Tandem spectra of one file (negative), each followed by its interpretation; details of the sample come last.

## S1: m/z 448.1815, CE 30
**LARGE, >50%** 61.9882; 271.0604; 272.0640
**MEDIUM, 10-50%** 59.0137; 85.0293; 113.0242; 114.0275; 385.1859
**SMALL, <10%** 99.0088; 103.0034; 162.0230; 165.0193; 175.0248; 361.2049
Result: By mass alone: 113.0242 C5H5O3-, 103.0034 C3H3O4-, 99.0088 C4H3O3-, 85.0293 C4H5O2-, 59.0137 C2H3O2-. No formula scored well. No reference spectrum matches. The spectrum may be mixed. tR 227 s.

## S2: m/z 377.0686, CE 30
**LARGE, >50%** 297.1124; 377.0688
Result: C18H17O7S-; most likely C18H18O7S as [M-H]-. No structure assigned. tR 249 s.
Peak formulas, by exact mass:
- 297.1124 C18H17O4-
- 377.0688 C18H17O7S- (precursor)

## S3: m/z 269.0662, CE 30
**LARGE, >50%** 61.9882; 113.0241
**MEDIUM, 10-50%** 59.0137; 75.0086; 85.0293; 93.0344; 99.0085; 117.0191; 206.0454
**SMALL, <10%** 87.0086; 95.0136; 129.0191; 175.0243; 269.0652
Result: Composition C12H13O7-; not identified further. Likely class: Organooxygen compounds. tR 200 s.
Peak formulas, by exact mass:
- 59.0137 C2H3O2-
- 75.0086 C2H3O3-
- 85.0293 C4H5O2-
- 87.0086 C3H3O3-
- 93.0344 C6H5O-
- 95.0136 C5H3O2-
- 99.0085 C4H3O3-
- 113.0241 C5H5O3-
- 117.0191 C4H5O4-
- 129.0191 C5H5O4-
- 175.0243 C6H7O6-
- 269.0652 C12H13O7- (precursor)

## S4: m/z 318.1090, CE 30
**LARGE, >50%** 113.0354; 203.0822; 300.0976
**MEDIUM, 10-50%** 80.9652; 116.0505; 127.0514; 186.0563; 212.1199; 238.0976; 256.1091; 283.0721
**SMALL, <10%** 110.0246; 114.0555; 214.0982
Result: [M-H]- of C15H17N3O5; probably aspartyltryptophan, NC(CC(=O)O)C(=O)NC(Cc1c[nH]c2ccccc12)C(=O)O or a near isomer. Likely class: Carboxylic acids and derivatives. tR 203 s.
Peak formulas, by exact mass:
- 110.0246 C5H4NO2-
- 113.0354 C4H5N2O2-
- 114.0555 C5H8NO2-
- 116.0505 C8H6N-
- 127.0514 C5H7N2O2-
- 186.0563 C11H8NO2-
- 203.0822 C11H11N2O2-
- 214.0982 C12H12N3O-
- 238.0976 C14H12N3O-
- 256.1091 C14H14N3O2-
- 283.0721 C15H11N2O4-
- 300.0976 C15H14N3O4-
Candidates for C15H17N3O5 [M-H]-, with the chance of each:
- aspartyltryptophan, NC(CC(=O)O)C(=O)NC(Cc1c[nH]c2ccccc12)C(=O)O, p=0.70
- not listed, p=0.30

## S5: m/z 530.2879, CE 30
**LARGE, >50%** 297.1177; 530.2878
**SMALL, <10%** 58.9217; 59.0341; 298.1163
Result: Ion formula probably C27H45ClNO7-. Another ion of the same compound would help confirm this. The spectrum may be mixed. tR 271 s.

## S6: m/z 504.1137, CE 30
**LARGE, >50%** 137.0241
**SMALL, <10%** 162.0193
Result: Ion formula probably C23H22NO12-. tR 209 s.
Peak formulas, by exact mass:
- 137.0241 C7H5O3-

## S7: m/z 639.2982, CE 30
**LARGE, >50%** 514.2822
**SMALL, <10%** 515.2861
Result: Ranked ion formulas (unconfirmed): C38H44N2O5P- (86% of fragment height). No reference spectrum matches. tR 249 s.

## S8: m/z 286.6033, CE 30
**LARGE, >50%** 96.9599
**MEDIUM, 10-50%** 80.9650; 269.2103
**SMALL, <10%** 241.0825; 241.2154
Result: Reads as inorganic or metal-containing ion. The spectrum may be mixed. tR 275 s.

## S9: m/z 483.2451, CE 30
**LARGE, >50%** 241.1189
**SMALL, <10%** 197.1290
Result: Ion formula probably C22H35N4O8-. tR 209 s.
Peak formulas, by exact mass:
- 197.1290 C10H17N2O2-
- 241.1189 C11H17N2O4-

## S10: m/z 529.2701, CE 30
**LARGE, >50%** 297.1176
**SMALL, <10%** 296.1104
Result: Reads as multiply charged ion. Another ion of the same compound would help confirm this. tR 271 s.

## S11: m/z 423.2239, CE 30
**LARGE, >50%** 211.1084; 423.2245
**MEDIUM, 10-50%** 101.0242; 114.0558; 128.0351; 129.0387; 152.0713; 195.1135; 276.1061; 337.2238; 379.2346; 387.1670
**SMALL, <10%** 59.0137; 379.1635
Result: Ion formula probably C20H31N4O6-. tR 203 s.
Peak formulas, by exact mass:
- 59.0137 C2H3O2-
- 101.0242 C4H5O3-
- 114.0558 C5H8NO2-
- 128.0351 C5H6NO3-
- 152.0713 C8H10NO2-
- 195.1135 C10H15N2O2-
- 211.1084 C10H15N2O3-
- 276.1061 C9H16N4O6-•
- 337.2238 C17H29N4O3-
- 379.2346 C19H31N4O4-
- 423.2245 C20H31N4O6- (precursor)

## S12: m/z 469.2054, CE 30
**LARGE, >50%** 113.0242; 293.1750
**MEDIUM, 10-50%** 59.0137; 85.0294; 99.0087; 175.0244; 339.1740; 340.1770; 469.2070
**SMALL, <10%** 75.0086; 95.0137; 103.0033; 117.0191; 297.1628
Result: By mass alone: 117.0191 C4H5O4-, 113.0242 C5H5O3-, 103.0033 C3H3O4-, 99.0087 C4H3O3-, 95.0137 C5H3O2-, 85.0294 C4H5O2-, 75.0086 C2H3O3-, 59.0137 C2H3O2-. No formula scored well. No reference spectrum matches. tR 261 s.

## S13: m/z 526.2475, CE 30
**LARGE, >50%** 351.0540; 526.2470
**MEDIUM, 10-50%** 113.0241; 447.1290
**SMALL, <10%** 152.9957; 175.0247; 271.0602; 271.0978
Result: Ion formula probably C26H40NO8S-. This spectrum alone may not be enough to confirm it. tR 221 s.

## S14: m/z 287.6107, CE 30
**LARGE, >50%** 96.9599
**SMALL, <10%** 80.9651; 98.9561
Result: Reads as inorganic or metal-containing ion. tR 263 s.

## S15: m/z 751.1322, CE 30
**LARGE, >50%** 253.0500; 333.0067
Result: C30H30F3O19-; most likely C28H30O17 as [M+CF3COO]-. No structure assigned. Another ion of the same compound would help confirm this. tR 232 s.
Peak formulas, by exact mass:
- 253.0500 C15H9O4-
- 333.0067 C9H8F3O10-

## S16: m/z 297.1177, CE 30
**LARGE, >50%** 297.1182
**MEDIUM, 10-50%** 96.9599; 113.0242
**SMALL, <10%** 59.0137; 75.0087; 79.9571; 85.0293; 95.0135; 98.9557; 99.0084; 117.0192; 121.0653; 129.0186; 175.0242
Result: By mass alone: 121.0653 C8H9O-, 117.0192 C4H5O4-, 113.0242 C5H5O3-, 99.0084 C4H3O3-, 95.0135 C5H3O2-, 85.0293 C4H5O2-, 75.0087 C2H3O3-, 59.0137 C2H3O2-. No formula scored well. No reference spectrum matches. The spectrum may be mixed. tR 237 s.

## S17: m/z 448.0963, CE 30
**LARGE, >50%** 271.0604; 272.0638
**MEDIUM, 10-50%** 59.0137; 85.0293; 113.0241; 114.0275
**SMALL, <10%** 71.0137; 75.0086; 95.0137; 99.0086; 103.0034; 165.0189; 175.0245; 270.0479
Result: Neutral losses: C6H8O6 to 272.0638. By mass alone: 113.0241 C5H5O3-, 99.0086 C4H3O3-, 95.0137 C5H3O2-, 85.0293 C4H5O2-, 59.0137 C2H3O2-. No formula scored well. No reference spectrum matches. tR 226 s.

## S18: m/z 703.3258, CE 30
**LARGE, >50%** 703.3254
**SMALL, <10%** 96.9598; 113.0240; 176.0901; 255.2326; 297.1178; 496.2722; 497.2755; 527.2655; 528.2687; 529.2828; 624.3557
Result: By mass alone: 113.0240 C5H5O3-. Ranked ion formulas (unconfirmed): C36H51N2O10S- (88% of fragment height). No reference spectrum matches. tR 279 s.

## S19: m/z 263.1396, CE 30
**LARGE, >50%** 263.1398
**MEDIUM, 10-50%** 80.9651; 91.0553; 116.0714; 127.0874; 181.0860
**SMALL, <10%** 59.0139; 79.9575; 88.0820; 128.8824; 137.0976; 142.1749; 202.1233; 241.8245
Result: Composition C14H19N2O3-; not identified further. Likely class: Carboxylic acids and derivatives. tR 197 s.
Peak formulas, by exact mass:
- 59.0139 C2H3O2-
- 91.0553 C7H7-
- 116.0714 C5H10NO2-
- 127.0874 C6H11N2O-
- 137.0976 C9H13O-
- 181.0860 C10H13O3-
- 202.1233 C13H16NO-
- 263.1398 C14H19N2O3- (precursor)

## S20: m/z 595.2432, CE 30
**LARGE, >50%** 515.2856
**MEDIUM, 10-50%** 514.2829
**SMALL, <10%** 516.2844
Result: C26H44NO10S2-; most likely C26H45NO10S2 as [M-H]-. No structure assigned. Likely class: Steroids and steroid derivatives. What was isolated is the M+1 isotope of that ion. tR 248 s.

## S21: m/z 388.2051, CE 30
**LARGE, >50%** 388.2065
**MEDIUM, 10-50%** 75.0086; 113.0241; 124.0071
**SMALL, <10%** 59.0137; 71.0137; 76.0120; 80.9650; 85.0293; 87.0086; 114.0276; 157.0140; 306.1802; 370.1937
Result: C19H31O8-; most likely C19H32O8 as [M-H]-. No structure assigned. What was isolated is the M+1 isotope of that ion. tR 227 s.

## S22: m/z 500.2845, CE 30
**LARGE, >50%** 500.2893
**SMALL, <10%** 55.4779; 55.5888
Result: Ion formula probably C26H44NO6S-. What was isolated is the M+2 isotope of that ion. tR 258 s.

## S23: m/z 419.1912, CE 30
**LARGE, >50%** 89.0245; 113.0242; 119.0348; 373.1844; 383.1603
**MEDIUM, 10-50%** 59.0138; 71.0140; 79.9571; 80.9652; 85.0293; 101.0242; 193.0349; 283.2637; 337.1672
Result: Composition C19H31O10-; not identified further. tR 234 s.
Peak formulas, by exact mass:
- 59.0138 C2H3O2-
- 71.0140 C3H3O2-
- 85.0293 C4H5O2-
- 89.0245 C3H5O3-
- 101.0242 C4H5O3-
- 113.0242 C5H5O3-
- 119.0348 C4H7O4-
- 193.0349 C6H9O7-

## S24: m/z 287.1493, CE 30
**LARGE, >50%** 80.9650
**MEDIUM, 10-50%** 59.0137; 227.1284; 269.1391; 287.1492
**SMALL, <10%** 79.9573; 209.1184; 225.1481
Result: Composition C14H23O6-; not identified further. A better scan would help confirm this. The spectrum may be mixed. tR 231 s.

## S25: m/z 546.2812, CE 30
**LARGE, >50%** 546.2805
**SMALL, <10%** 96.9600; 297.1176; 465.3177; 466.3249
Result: Ion formula probably C24H46NNaO9P-. Another ion of the same compound would help confirm this. tR 269 s.

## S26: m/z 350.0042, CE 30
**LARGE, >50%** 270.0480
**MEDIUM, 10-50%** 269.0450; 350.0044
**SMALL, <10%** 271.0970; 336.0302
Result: Composition C15H9O8S-; not identified further. What was isolated is the M+1 isotope of that ion. tR 243 s.

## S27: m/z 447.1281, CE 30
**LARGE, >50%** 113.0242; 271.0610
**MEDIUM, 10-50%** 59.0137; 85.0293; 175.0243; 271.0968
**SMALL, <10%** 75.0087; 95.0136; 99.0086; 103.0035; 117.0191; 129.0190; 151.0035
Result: Ion formula probably C22H23O10-. The spectrum may be mixed. tR 231 s.
Peak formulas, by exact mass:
- 59.0137 C2H3O2-
- 75.0087 C2H3O3-
- 85.0293 C4H5O2-
- 95.0136 C5H3O2-
- 99.0086 C4H3O3-
- 103.0035 C3H3O4-
- 113.0242 C5H5O3-
- 117.0191 C4H5O4-
- 129.0190 C5H5O4-
- 175.0243 C6H7O6-
- 271.0610 C15H11O5-
- 271.0968 C16H15O4-

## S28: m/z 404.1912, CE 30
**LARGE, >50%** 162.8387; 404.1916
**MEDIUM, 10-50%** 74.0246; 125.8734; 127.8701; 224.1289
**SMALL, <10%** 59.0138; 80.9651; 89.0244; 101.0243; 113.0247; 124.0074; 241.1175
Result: Composition C18H30NO9-; not identified further. A better scan would help confirm this. The spectrum may be mixed. tR 209 s.

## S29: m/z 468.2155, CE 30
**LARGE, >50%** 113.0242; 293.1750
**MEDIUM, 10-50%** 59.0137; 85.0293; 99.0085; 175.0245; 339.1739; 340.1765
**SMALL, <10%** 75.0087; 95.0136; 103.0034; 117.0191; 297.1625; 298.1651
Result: Neutral losses: C5H7NO3 to 339.1739. By mass alone: 117.0191 C4H5O4-, 113.0242 C5H5O3-, 103.0034 C3H3O4-, 99.0085 C4H3O3-, 95.0136 C5H3O2-, 85.0293 C4H5O2-, 75.0087 C2H3O3-, 59.0137 C2H3O2-. No formula scored well. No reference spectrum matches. tR 261 s.

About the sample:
Species: Mus musculus
Acquired on: Thermo Orbitrap Exploris 120
Dose: 12 mg/kg
Extract: 80% methanol-water
Strain: C57BL/6J
Treatment: sodium fluoride (gavage)
Time: 8 weeks
Material: ileal contents
Data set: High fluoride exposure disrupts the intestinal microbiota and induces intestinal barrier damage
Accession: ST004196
